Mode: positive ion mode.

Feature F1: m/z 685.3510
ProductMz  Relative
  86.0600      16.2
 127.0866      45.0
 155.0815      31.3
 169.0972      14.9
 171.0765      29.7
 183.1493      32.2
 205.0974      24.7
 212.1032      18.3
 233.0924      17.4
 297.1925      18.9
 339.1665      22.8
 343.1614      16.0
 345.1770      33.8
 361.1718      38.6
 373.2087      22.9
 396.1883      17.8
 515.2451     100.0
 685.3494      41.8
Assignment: By mass alone: 171.0765 C7H11N2O3+, 169.0972 C8H13N2O2+, 155.0815 C7H11N2O2+, 127.0866 C6H11N2O+, 86.0600 C4H8NO+. Ranked ion formulas (unconfirmed): C28H53N4O15+, score 0.10. RT 2.8 min.

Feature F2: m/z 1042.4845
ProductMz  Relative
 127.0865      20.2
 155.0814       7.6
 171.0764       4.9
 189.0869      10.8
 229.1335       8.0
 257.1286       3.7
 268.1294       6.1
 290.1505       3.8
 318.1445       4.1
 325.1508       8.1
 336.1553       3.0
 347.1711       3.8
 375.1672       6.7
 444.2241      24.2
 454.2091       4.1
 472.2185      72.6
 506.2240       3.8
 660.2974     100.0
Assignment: By mass alone: 155.0814 C7H11N2O2+, 127.0865 C6H11N2O+. RT 2.9 min.

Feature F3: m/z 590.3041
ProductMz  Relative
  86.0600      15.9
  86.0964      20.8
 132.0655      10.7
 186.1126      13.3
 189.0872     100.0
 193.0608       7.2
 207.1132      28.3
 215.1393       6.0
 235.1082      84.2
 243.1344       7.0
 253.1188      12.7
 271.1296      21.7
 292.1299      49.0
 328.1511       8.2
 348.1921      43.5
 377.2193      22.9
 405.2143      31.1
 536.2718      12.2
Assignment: Neutral losses: 3 H2O to 536.2718. By mass alone: 132.0655 C5H10NO3+, 86.0964 C5H12N+, 86.0600 C4H8NO+. RT 2.9 min.

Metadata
Sample origin: Burkholderia
Instrument: Orbitrap ID-X
Extract: butanol
Medium: 2S4G
Method: Orbitrap ID-X LC-MS/MS
Data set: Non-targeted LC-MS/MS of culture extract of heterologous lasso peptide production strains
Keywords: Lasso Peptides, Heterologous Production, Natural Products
